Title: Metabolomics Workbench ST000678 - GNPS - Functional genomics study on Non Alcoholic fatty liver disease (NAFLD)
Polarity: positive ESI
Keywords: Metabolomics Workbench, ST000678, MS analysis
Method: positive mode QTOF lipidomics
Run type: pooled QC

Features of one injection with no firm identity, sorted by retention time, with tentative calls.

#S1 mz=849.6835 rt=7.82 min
strong (>30%): 849.6848 [C48H95N2NaO6P+ (precursor)]
medium (5-30%): 666.6171 790.6099 [C45H86NNaO6P+ (loss of C3H9N)]
Interpretation: [M+Na]+ of SM 43:2;O2, C48H95N2O6P. Estimated probability 0.94.

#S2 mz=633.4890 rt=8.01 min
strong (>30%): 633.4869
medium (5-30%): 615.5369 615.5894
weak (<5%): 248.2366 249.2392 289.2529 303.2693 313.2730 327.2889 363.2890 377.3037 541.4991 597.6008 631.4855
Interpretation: Best ion formula, uncertain: C37H70KO5+. This ion alone may not settle the call.

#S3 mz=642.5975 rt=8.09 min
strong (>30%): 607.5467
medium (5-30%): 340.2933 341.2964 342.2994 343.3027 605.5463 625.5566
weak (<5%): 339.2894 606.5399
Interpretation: Candidate ion formulas, none certain: C39H81NO3P+ (score 0.09, explains 60%).

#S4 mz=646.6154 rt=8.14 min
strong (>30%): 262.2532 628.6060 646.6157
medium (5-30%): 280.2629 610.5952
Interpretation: The ion is C42H80NO3+.

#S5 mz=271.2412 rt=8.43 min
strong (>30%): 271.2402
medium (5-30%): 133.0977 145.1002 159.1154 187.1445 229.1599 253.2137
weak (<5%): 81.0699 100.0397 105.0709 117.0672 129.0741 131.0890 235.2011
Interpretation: Low-mass fragments fit 145.1002 C11H13+, 81.0699 C6H9+.

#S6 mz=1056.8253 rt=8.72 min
strong (>30%): 603.5352 [C39H71O4+] 1056.8147 [C60H115NO11P+ (precursor)]
medium (5-30%): 339.2884 [C21H39O3+] 355.0673 371.0997 445.1170 605.5543 1021.7791 [C60H110O10P+ (loss of H2O + NH3)] 1039.7921 [C60H112O11P+ (loss of NH3)]
Interpretation: Best ion formula, uncertain: C60H115NO11P+. Estimated probability 0.62.
Possible structures for C60H111O11P [M+NH4]+ (probability): CCCCCCCCC=CCCCCCCCC(=O)OCC(O)COP(=O)(O)OCC(COC(=O)CCCCCCCC=CCCCCCCCC)OC(=O)CCCCCCCC=CCCCCCCCC: 0.09; CCCCCCCCC=CCCCCCCCC(=O)OCC(COP(=O)(O)OCC(CO)OC(=O)CCCCCCCC=CCCCCCCCC)OC(=O)CCCCCCCC=CCCCCCCCC: 0.06; other: 0.85

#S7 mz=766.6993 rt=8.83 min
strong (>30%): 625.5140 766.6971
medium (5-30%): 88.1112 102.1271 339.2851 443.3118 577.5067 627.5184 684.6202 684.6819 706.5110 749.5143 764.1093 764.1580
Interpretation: Low-mass fragments fit 102.1271 C6H16N+, 88.1112 C5H14N+.

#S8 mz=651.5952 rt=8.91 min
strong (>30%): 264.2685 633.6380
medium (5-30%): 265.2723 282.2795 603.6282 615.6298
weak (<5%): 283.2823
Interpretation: The ion is C41H79O5+. This ion alone may not settle the call. Some main peaks are unassigned, so the spectrum may be mixed.
